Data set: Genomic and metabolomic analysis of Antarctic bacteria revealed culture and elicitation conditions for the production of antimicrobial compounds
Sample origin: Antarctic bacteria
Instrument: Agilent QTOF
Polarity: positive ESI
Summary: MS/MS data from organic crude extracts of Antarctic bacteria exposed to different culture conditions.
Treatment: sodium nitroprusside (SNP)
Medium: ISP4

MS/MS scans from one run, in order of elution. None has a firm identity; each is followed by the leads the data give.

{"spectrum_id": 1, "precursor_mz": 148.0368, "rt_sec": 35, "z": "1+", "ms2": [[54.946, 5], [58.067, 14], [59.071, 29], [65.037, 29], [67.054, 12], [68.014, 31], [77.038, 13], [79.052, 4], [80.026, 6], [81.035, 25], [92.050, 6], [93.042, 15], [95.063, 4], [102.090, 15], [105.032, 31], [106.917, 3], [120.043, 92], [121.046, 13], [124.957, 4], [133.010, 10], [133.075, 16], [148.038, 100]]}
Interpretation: Best ion formula, uncertain: C6H7NNaO2+. This ion alone may not settle the call.

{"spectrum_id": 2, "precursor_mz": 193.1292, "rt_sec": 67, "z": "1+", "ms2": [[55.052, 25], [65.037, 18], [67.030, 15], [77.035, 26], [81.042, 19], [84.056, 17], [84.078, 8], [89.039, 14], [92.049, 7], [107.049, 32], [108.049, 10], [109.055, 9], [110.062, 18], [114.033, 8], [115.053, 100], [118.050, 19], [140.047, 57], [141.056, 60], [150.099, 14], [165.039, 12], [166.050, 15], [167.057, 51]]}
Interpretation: No formula scored well. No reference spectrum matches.

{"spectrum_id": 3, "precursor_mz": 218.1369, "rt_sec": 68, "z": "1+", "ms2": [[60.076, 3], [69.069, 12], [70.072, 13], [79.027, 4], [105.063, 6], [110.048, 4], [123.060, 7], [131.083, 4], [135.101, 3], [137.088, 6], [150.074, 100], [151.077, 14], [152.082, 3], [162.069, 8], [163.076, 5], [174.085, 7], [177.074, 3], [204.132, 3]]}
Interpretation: Losses from the precursor: C5H8 to 150.074. By mass alone: 69.069 C5H9+. No formula scored well. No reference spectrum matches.

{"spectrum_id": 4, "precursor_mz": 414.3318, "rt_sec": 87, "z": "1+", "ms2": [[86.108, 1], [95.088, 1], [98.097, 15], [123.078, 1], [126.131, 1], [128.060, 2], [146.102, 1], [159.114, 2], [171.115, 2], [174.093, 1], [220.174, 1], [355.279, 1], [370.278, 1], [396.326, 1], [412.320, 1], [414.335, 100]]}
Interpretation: Best ion formula, uncertain: C27H44NO2+. This scan alone may not settle the call. Estimated probability 0.82.
Candidates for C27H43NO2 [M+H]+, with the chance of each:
- Veralkamine, CC1CCC(C(C)C2(C)C3=CCC4C(CC=C5CC(O)CCC54C)C3CC2O)NC1 14%
- Petiline, CC1CCC(C(C)C2CCC3C4CC(=O)C5CC(O)CCC5(C)C4CCC23C)=NC1 4%
- not listed 82%
Assigned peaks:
- 414.335 C27H44NO2+ precursor
- 171.115 C13H15+
- 98.097 C6H12N+

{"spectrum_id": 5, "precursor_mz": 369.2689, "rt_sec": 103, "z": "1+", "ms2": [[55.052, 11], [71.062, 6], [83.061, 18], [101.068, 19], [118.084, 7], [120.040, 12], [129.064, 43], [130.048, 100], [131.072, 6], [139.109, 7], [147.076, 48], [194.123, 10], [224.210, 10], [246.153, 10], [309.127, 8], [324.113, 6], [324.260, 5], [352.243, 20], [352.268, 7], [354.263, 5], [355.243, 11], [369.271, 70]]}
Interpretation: Losses from the precursor: NH3 to 352.243. By mass alone: 83.061 C4H7N2+, 71.062 C3H7N2+. No formula scored well. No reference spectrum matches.

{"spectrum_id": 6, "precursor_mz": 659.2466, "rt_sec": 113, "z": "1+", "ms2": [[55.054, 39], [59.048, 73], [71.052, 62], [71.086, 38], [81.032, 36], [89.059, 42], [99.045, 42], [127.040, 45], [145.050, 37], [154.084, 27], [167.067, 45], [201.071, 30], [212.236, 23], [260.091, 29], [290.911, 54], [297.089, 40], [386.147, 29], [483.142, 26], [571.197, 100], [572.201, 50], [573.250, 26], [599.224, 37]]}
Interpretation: Losses from the precursor: C2H4O2 to 599.224, C3H2O3 to 573.250. By mass alone: 99.045 C5H7O2+, 89.059 C4H9O2+, 71.086 C5H11+, 59.048 C3H7O+, 55.054 C4H7+. Often a marker: 89.059 (polyethylene glycol unit); isomers are possible. No formula scored well. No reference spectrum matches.

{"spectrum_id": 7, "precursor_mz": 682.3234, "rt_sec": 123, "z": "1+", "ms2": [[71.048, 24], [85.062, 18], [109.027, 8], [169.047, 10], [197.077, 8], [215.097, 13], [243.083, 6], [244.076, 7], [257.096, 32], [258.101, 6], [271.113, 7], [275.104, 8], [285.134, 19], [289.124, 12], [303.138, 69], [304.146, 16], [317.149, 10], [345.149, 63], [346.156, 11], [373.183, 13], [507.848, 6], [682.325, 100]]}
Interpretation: Likely formula C30H48O16 ([M+NH4]+, ion C30H52NO16+). This scan alone may not settle the call. Estimated probability 0.82.
Candidates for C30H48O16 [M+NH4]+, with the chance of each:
- O-acyl sugar AS13, CCC(C)C(=O)OC1C(COC(C)=O)OC(OC2(CO)OC(CO)C(OC(C)=O)C2O)C(OC(=O)C(C)C)C1OC(=O)C(C)CC 10%
- CCC(C)C(=O)OC1C(OC2(COC(=O)CC(C)C)OC(COC(=O)C(C)C)C(OC(C)=O)C2O)OC(COC(C)=O)C(O)C1O (in silico) 9%
- not listed 81%
Assigned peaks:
- 682.325 C30H52NO16+ precursor
- 373.183 C18H29O8+
- 346.156 C26H20N+
- 345.149 C23H21O3+
- 317.149 C22H21O2+
- 303.138 C21H19O2+
- 289.124 C20H17O2+
- 285.134 C14H21O6+
- 275.104 C19H15O2+
- 271.113 C20H15O+
- 257.096 C19H13O+
- 244.076 C17H10NO+
- 243.083 C11H15O6+
- 109.027 C6H5O2+
- 71.048 C4H7O+

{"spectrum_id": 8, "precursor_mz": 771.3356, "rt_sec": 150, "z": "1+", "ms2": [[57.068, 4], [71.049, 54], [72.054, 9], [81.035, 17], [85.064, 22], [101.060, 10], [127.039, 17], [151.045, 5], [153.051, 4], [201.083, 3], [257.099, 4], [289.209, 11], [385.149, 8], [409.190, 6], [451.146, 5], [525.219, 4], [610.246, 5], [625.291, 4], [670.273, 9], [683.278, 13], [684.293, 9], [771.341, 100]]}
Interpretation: By mass alone: 81.035 C5H5O+, 57.068 C4H9+. No formula scored well. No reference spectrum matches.

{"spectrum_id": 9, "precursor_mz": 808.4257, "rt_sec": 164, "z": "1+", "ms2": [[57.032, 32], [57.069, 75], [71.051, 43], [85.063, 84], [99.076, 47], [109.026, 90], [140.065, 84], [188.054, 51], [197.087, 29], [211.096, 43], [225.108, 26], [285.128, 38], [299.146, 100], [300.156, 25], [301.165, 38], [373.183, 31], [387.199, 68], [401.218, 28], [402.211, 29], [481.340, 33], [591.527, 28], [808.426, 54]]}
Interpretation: By mass alone: 57.069 C4H9+, 57.032 C3H5O+. No formula scored well. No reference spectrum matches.

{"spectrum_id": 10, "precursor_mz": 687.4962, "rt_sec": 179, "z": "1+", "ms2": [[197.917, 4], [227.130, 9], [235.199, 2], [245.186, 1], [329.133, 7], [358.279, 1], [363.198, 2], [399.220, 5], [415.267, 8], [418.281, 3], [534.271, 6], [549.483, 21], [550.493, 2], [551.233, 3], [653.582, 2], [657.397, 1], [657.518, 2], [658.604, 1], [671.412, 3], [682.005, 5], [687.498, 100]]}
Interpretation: Best ion formula, uncertain: C38H72O8P+. This ion alone may not settle the call.
